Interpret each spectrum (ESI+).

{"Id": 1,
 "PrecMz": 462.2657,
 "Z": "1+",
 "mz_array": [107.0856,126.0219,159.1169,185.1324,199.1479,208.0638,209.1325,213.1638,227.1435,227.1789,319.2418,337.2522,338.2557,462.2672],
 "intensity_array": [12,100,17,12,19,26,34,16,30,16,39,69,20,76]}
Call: Best ion formula, uncertain: C26H40NO4S+. (p = 0.64). Elutes at 3.1 min.
Fragment ions: 462.2672 precursor; 337.2522 C24H33O+ loss of C2H7NO3S; 319.2418 C24H31+ loss of C2H9NO4S; 227.1789 C17H23+; 227.1435 C16H19O+; 213.1638 C16H21+; 209.1325 C16H17+; 208.0638 C7H14NO4S+; 199.1479 C15H19+; 185.1324 C14H17+; 159.1169 C12H15+; 126.0219 C2H8NO3S+; 107.0856 C8H11+

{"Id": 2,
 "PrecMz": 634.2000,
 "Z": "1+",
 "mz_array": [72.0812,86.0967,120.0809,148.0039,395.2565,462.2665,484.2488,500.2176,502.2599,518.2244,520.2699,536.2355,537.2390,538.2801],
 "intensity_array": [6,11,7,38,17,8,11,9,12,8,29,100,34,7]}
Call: Low-mass fragments fit 120.0809 C8H10N+, 86.0967 C5H12N+, 72.0812 C4H10N+. Elutes at 3.1 min.

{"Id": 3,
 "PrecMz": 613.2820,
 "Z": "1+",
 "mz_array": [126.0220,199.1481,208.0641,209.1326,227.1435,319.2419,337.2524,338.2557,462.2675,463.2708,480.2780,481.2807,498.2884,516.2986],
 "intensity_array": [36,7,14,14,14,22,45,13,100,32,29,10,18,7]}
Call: [M+NH4]+ of C26H45NO10S2; a weak lead is 3-Sulfocholyltaurine, CC(CCC(=O)NCCS(=O)(=O)O)C1CCC2C3C(O)CC4CC(OS(=O)(=O)O)CCC4(C)C3CC(O)C12C or something close to it. Likely class: Steroids and steroid derivatives. (p = 0.52). Elutes at 3.1 min.
Possible structures for C26H45NO10S2 [M+NH4]+ (probability): 3-Sulfocholyltaurine, CC(CCC(=O)NCCS(=O)(=O)O)C1CCC2C3C(O)CC4CC(OS(=O)(=O)O)CCC4(C)C3CC(O)C12C, p=0.28; CC(CCC(=O)NCCS(=O)(=O)O)C1CCC2C3C(OS(=O)(=O)O)CC4CC(O)CCC4(C)C3CC(O)C12C, p=0.14; CC(CCC(=O)NCCS(=O)(=O)O)C1CCC2C3C(O)CC4CC(O)CCC4(C)C3CC(OS(=O)(=O)O)C12C (in silico), p=0.03; other, p=0.55
Fragment ions: 516.2986 C26H46NO7S+ loss of H3NO3S; 498.2884 C23H48NO6S2+ loss of C3HNO4; 227.1435 C16H19O+; 208.0641 C7H14NO4S+; 199.1481 C15H19+; 126.0220 C2H8NO3S+

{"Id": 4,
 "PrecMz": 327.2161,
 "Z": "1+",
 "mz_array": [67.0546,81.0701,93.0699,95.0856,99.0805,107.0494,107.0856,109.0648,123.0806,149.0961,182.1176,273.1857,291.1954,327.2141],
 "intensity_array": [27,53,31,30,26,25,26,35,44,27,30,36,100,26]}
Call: Likely formula C18H30O5 ([M+H]+, ion C18H31O5+). (p = 0.80). Elutes at 3.1 min.
Fragment ions: 327.2141 precursor; 291.1954 C18H27O3+ loss of 2 H2O; 273.1857 C18H25O2+ loss of 3 H2O; 149.0961 C10H13O+ loss of C8H18O4; 123.0806 C8H11O+; 109.0648 C7H9O+; 107.0856 C8H11+; 107.0494 C7H7O+; 99.0805 C6H11O+; 95.0856 C7H11+; 93.0699 C7H9+; 81.0701 C6H9+; 67.0546 C5H7+

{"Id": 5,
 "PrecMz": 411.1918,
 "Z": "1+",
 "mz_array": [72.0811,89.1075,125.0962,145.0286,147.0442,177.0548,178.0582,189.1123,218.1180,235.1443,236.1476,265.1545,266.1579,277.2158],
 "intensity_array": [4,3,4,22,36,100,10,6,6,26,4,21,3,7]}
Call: Likely COc1cc(C=CC(=O)NCCCCNC(=O)C=Cc2ccc(O)cc2)ccc1O (C23H26N2O5, [M+H]+). Likely class: Cinnamic acids and derivatives. (p = 0.72). Elutes at 3.2 min.
Possible structures for C23H26N2O5 [M+H]+ (probability): COc1cc(C=CC(=O)NCCCCNC(=O)C=Cc2ccc(O)cc2)ccc1O, p=0.72; Coumaroyl feruloylputrescine, COc1cc(C=CC(=O)N(CCCCN)C(=O)C=Cc2ccc(O)cc2)ccc1O, p=0.04; other, p=0.24
Fragment ions: 265.1545 C14H21N2O3+ loss of C9H6O2; 235.1443 C13H19N2O2+ (*NCCCCNC(=O)C=Cc1ccc(O)cc1); 218.1180 C13H16NO2+ (*CCCCNC(=O)C=Cc1ccc(O)cc1); 189.1123 C9H17O4+; 177.0548 C10H9O3+ feruloyl acylium; 147.0442 C9H7O2+ coumaroyl acylium; 145.0286 C9H5O2+; 125.0962 C8H13O+

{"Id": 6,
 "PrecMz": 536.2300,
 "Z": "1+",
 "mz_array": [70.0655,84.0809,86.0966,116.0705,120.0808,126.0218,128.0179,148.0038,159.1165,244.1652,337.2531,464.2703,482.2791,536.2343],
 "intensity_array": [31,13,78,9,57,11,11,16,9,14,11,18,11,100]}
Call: Tentative formulas, best first: C28H39KN3O3S+ (91% of fragment height). Top candidate: [M+K]+ of C28H39N3O3S. Under C28H39KN3O3S+: fragments: 244.1652 C11H22N3O3+, 159.1165 C12H15+, 126.0218 C2H8NO3S+, 120.0808 C8H10N+, 116.0705 C5H10NO2+, 86.0966 C5H12N+, 84.0809 C5H10N+, 70.0655 C4H8N+. Elutes at 3.2 min.

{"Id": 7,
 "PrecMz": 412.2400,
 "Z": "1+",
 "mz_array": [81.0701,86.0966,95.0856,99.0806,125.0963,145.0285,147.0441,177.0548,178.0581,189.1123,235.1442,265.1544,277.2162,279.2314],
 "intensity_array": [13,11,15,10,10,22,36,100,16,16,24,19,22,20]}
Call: Low-mass fragments fit 95.0856 C7H11+, 86.0966 C5H12N+, 81.0701 C6H9+. Elutes at 3.2 min.

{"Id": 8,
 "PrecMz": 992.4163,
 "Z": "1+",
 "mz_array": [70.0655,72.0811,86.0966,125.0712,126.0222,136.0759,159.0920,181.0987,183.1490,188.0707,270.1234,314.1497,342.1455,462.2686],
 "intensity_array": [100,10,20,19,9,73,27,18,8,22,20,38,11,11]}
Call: [M+H]+ of C50H57N9O13; probably Legumenin, CC(C)C1NC(=O)C2NC(=O)C(Cc3ccc(O)cc3)NC(=O)C3CCCN3C(=O)C3CC(Oc4ccc(cc4)CC(NC1=O)C(=O)NC(C(C)O)C(=O)NC(C(=O)O)Cc1cn2c2ccccc12)C(=O)N3 or a near isomer. (p = 0.89). Elutes at 3.2 min.
Possible structures for C50H57N9O13 [M+H]+ (probability): Legumenin, CC(C)C1NC(=O)C2NC(=O)C(Cc3ccc(O)cc3)NC(=O)C3CCCN3C(=O)C3CC(Oc4ccc(cc4)CC(NC1=O)C(=O)NC(C(C)O)C(=O)NC(C(=O)O)Cc1cn2c2ccccc12)C(=O)N3, p=0.38; other, p=0.62
Fragment ions: 270.1234 C15H16N3O2+; 188.0707 C11H10NO2+; 183.1490 C10H19N2O+; 181.0987 C9H13N2O2+; 159.0920 C10H11N2+; 136.0759 C8H10NO+; 125.0712 C6H9N2O+; 86.0966 C5H12N+; 72.0811 C4H10N+; 70.0655 C4H8N+

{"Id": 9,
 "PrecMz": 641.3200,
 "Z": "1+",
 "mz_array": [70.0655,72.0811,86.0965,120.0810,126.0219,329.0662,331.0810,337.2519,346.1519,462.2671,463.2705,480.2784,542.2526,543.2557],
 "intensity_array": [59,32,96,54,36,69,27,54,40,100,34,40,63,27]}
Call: Low-mass fragments fit 120.0810 C8H10N+, 86.0965 C5H12N+, 72.0811 C4H10N+, 70.0655 C4H8N+. Often a marker: 120.0810 (phenylalanine immonium), 86.0965 (leucine or isoleucine immonium), 70.0655 (proline immonium); isomers are possible. Elutes at 3.2 min.

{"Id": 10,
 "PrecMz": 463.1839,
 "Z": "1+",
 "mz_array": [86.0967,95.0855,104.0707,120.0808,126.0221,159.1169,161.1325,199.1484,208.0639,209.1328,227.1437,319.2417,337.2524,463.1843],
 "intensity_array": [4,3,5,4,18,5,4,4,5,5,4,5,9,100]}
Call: Low-mass fragments fit 161.1325 C12H17+, 159.1169 C12H15+, 120.0808 C8H10N+, 104.0707 C4H10NO2+, 95.0855 C7H11+, 86.0967 C5H12N+. Often a marker: 120.0808 (phenylalanine immonium), 86.0967 (leucine or isoleucine immonium); isomers are possible. Elutes at 3.2 min.

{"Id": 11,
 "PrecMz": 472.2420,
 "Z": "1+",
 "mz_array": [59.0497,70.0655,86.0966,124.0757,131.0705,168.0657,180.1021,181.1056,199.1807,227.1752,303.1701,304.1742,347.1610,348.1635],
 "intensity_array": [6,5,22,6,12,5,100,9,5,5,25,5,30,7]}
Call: Low-mass fragments fit 86.0966 C5H12N+, 70.0655 C4H8N+, 59.0497 C3H7O+. Often a marker: 86.0966 (leucine or isoleucine immonium); isomers are possible. Elutes at 3.2 min.

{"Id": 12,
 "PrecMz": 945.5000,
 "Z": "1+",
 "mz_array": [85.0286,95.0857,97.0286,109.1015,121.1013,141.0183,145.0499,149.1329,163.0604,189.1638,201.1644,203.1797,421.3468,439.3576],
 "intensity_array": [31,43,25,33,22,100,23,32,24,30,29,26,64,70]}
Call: Low-mass fragments fit 149.1329 C11H17+, 121.1013 C9H13+, 109.1015 C8H13+, 95.0857 C7H11+, 85.0286 C4H5O2+. Elutes at 3.2 min.

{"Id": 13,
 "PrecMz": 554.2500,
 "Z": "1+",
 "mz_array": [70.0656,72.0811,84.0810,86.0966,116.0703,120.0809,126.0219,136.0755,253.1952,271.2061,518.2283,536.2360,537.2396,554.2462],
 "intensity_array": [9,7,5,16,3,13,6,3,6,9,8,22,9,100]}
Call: Mass differences fit 2 H2O to 518.2283. Low-mass fragments fit 120.0809 C8H10N+, 116.0703 C5H10NO2+, 86.0966 C5H12N+, 84.0810 C5H10N+, 72.0811 C4H10N+, 70.0656 C4H8N+. Often a marker: 120.0809 (phenylalanine immonium), 84.0810 (lysine or pipecolate immonium), 70.0656 (proline immonium); isomers are possible. Tentative formulas, best first: C29H36N3O8+ (91% of fragment height); C27H35F3N3O6+ (94% of fragment height). Elutes at 3.2 min.

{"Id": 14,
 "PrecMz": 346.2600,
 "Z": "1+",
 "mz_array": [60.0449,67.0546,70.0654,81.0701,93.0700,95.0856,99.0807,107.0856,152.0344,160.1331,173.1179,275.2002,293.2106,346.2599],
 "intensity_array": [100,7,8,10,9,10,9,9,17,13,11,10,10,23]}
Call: Best ion formula, uncertain: C18H36NO5+. A better scan would help confirm this. (p = 0.68). Elutes at 3.2 min.
Fragment ions: 346.2599 precursor; 293.2106 C18H29O3+ loss of 2 H2O + NH3; 275.2002 C18H27O2+ loss of H9NO3; 173.1179 C9H17O3+ loss of C9H19NO2; 160.1331 C8H18NO2+ loss of C10H18O3; 107.0856 C8H11+; 99.0807 C6H11O+; 95.0856 C7H11+; 93.0700 C7H9+; 81.0701 C6H9+; 67.0546 C5H7+

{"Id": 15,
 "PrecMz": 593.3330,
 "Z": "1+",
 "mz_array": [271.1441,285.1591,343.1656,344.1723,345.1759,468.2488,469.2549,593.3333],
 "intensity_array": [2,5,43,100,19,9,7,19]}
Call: Likely formula C33H44N4O6 ([M+H]+, ion C33H45N4O6+). Likely class: Tetrapyrroles and derivatives. (p = 0.74). Elutes at 3.2 min.
Possible structures for C33H44N4O6 [M+H]+ (probability): CCC1=C(C)C(Cc2[nH]c(C=C3N=C(CC4NC(=O)C(C)C4CC)C(C)=C3CCC(=O)O)c(CCC(=O)O)c2C)NC1=O (in silico), p=0.16; other, p=0.84
Fragment ions: 593.3333 precursor; 468.2488 C26H34N3O5+ loss of C7H11NO; 344.1723 C19H24N2O4+•; 343.1656 C19H23N2O4+; 285.1591 C17H21N2O2+

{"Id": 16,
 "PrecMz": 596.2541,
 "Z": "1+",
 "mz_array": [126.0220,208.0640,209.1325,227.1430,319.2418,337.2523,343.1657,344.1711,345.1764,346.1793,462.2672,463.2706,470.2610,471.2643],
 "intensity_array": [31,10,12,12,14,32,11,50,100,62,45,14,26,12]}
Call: Best ion formula, uncertain: C26H46NO10S2+. (p = 0.52). Elutes at 3.3 min.
Possible structures for C26H45NO10S2 [M+H]+ (probability): 3-Sulfocholyltaurine, CC(CCC(=O)NCCS(=O)(=O)O)C1CCC2C3C(O)CC4CC(OS(=O)(=O)O)CCC4(C)C3CC(O)C12C, p=0.35; other, p=0.65
Fragment ions: 462.2672 C22H40NO9+ loss of C4H6OS2; 345.1764 C13H29O10+; 337.2523 C24H33O+; 319.2418 C24H31+; 227.1430 C16H19O+; 209.1325 C16H17+; 208.0640 C7H14NO4S+; 126.0220 C2H8NO3S+

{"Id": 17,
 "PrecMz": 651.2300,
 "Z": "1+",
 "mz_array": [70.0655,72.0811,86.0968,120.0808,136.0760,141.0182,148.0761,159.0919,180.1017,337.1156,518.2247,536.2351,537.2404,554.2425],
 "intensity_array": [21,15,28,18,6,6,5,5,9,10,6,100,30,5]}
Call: Low-mass fragments fit 120.0808 C8H10N+, 86.0968 C5H12N+, 72.0811 C4H10N+, 70.0655 C4H8N+. Often a marker: 120.0808 (phenylalanine immonium), 86.0968 (leucine or isoleucine immonium), 70.0655 (proline immonium); isomers are possible. Elutes at 3.3 min.

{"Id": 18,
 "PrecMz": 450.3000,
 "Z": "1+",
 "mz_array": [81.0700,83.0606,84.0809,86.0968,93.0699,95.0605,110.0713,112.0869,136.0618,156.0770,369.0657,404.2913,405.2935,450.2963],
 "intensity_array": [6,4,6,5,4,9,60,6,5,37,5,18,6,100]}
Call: Best ion formula, uncertain: C24H40N3O5+. (p = 0.58). Elutes at 3.3 min.
Fragment ions: 450.2963 precursor; 404.2913 C23H38N3O3+ loss of CH2O2; 156.0770 C6H10N3O2+; 112.0869 C5H10N3+; 110.0713 C5H8N3+; 95.0605 C5H7N2+; 93.0699 C7H9+; 86.0968 C5H12N+; 84.0809 C5H10N+; 83.0606 C4H7N2+; 81.0700 C6H9+

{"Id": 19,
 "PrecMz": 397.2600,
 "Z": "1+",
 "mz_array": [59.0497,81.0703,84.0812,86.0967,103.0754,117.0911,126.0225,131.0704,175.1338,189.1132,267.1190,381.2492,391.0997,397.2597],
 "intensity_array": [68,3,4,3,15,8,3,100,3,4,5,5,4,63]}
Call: Low-mass fragments fit 59.0497 C3H7O+. Tentative formulas, best first: C21H38N2O3P+ (82% of fragment height). Elutes at 3.3 min.

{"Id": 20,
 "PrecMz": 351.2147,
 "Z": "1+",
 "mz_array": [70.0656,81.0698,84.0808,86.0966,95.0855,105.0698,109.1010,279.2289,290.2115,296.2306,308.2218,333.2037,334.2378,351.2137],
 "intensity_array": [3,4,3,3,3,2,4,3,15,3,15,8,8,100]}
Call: Mass differences fit H2O to 333.2037. Low-mass fragments fit 109.1010 C8H13+, 105.0698 C8H9+, 95.0855 C7H11+, 86.0966 C5H12N+, 84.0808 C5H10N+, 81.0698 C6H9+, 70.0656 C4H8N+. Often a marker: 86.0966 (leucine or isoleucine immonium), 84.0808 (lysine or pipecolate immonium), 70.0656 (proline immonium); isomers are possible. Elutes at 3.3 min.

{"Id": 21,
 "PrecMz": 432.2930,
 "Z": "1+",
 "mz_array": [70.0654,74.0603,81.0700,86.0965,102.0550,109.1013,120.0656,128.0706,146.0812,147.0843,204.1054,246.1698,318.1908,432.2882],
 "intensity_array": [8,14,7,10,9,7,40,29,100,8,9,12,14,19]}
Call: Low-mass fragments fit 146.0812 C6H12NO3+, 120.0656 C4H10NO3+, 109.1013 C8H13+, 102.0550 C4H8NO2+, 86.0965 C5H12N+, 81.0700 C6H9+, 74.0603 C3H8NO+, 70.0654 C4H8N+. Tentative formulas, best first: C22H42NO7+ (88% of fragment height). Elutes at 3.4 min.

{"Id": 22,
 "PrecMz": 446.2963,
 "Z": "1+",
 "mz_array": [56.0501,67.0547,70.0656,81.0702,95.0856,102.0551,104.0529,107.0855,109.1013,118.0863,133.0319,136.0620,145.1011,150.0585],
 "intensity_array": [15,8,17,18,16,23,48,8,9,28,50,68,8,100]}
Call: Best ion formula, uncertain: C23H44NO5S+. A better scan would help confirm this. (p = 0.74). Elutes at 3.4 min.
Fragment ions: 150.0585 C5H12NO2S+; 145.1011 C11H13+; 133.0319 C5H9O2S+; 118.0863 C5H12NO2+; 109.1013 C8H13+; 107.0855 C8H11+; 104.0529 C4H10NS+; 102.0551 C4H8NO2+; 95.0856 C7H11+; 81.0702 C6H9+; 70.0656 C4H8N+; 67.0547 C5H7+; 56.0501 C3H6N+

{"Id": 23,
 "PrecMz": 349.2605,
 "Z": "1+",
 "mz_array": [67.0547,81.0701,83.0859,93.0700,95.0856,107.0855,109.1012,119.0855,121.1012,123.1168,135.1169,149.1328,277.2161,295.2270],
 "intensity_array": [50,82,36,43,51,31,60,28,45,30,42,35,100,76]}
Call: Low-mass fragments fit 149.1328 C11H17+, 135.1169 C10H15+, 123.1168 C9H15+, 121.1012 C9H13+, 119.0855 C9H11+, 109.1012 C8H13+, 107.0855 C8H11+, 95.0856 C7H11+, 93.0700 C7H9+, 83.0859 C6H11+, 81.0701 C6H9+, 67.0547 C5H7+. Elutes at 3.4 min.

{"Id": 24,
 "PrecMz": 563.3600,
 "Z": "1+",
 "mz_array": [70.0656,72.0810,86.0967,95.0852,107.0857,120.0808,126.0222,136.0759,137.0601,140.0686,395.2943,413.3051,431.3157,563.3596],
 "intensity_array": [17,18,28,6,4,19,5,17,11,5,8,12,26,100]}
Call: Mass differences fit C5H8O4 to 431.3157. Low-mass fragments fit 120.0808 C8H10N+, 107.0857 C8H11+, 95.0852 C7H11+, 86.0967 C5H12N+, 72.0810 C4H10N+, 70.0656 C4H8N+. Often a marker: 120.0808 (phenylalanine immonium), 86.0967 (leucine or isoleucine immonium), 70.0656 (proline immonium); isomers are possible. Tentative formulas, best first: C33H47N4O4+ (94% of fragment height). Elutes at 3.4 min.

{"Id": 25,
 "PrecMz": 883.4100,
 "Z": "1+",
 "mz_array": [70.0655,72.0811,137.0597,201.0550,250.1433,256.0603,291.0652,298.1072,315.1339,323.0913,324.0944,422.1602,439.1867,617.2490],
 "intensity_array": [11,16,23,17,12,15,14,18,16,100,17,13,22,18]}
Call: Low-mass fragments fit 72.0811 C4H10N+, 70.0655 C4H8N+. Elutes at 3.4 min.

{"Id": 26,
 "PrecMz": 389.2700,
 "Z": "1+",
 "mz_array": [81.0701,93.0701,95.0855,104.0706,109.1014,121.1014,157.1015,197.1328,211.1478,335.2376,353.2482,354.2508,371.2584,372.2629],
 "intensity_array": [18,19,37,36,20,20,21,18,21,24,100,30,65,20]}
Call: Best ion formula, uncertain: C24H37O4+. Likely class: Steroids and steroid derivatives. (p = 0.76). Elutes at 3.4 min.
Fragment ions: 371.2584 C24H35O3+ loss of H2O; 353.2482 C24H33O2+ loss of 2 H2O; 335.2376 C24H31O+ loss of 3 H2O; 211.1478 C16H19+ loss of C8H18O4; 197.1328 C15H17+ loss of C9H20O4; 157.1015 C12H13+; 121.1014 C9H13+; 109.1014 C8H13+; 95.0855 C7H11+; 93.0701 C7H9+; 81.0701 C6H9+

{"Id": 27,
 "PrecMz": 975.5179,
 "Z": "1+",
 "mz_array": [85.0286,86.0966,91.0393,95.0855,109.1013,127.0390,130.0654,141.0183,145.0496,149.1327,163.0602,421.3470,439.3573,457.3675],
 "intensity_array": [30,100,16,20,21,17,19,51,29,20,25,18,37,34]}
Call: Low-mass fragments fit 149.1327 C11H17+, 130.0654 C9H8N+, 109.1013 C8H13+, 95.0855 C7H11+, 91.0393 C3H7O3+, 86.0966 C5H12N+, 85.0286 C4H5O2+. Often a marker: 130.0654 (indole methylene), 86.0966 (leucine or isoleucine immonium); isomers are possible. Elutes at 3.4 min.

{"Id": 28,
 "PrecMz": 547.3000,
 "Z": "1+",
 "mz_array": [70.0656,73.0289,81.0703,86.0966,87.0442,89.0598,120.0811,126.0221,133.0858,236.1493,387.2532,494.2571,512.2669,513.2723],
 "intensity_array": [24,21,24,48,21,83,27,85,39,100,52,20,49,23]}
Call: Best ion formula, uncertain: C26H47N2O8S+. Another ion of the same compound would help confirm this. (p = 0.57). Elutes at 3.4 min.
Fragment ions: 512.2669 C26H42NO7S+ loss of H2O + NH3; 494.2571 C26H40NO6S+ loss of 2 H2O + NH3; 387.2532 C24H35O4+ loss of C2H12N2O4S; 236.1493 C10H22NO5+; 133.0858 C6H13O3+; 126.0221 C2H8NO3S+; 120.0811 C8H10N+; 89.0598 C4H9O2+; 87.0442 C4H7O2+; 86.0966 C5H12N+; 81.0703 C6H9+; 73.0289 C3H5O2+; 70.0656 C4H8N+

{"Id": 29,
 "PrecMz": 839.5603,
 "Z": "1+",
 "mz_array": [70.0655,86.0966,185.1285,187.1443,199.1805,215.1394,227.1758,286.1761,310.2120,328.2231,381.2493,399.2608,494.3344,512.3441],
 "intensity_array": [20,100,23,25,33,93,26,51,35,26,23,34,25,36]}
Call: Best ion formula, uncertain: C41H75N8O10+. (p = 0.52). Elutes at 3.4 min.
Fragment ions: 310.2120 C16H28N3O3+; 227.1758 C12H23N2O2+; 215.1394 C10H19N2O3+; 199.1805 C11H23N2O+; 187.1443 C9H19N2O2+; 185.1285 C9H17N2O2+; 86.0966 C5H12N+; 70.0655 C4H8N+

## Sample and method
Source: Mus musculus
Mass spectrometer: Q Exactive
Preparation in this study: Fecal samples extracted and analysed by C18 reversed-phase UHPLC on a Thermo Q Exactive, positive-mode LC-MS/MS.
Sample metadata: medium: regular chow diet; time: day 4 of sleep disruption; latitude and longitude as deposited: 42.06 N, 87.67 W; material: feces; strain: C57BL/6N; treatment: sleep disruption; method: C18 RP UHPLC, Q Exactive, positive mode
Study: ONR MouseStudy
Tags: Sleep Disruption
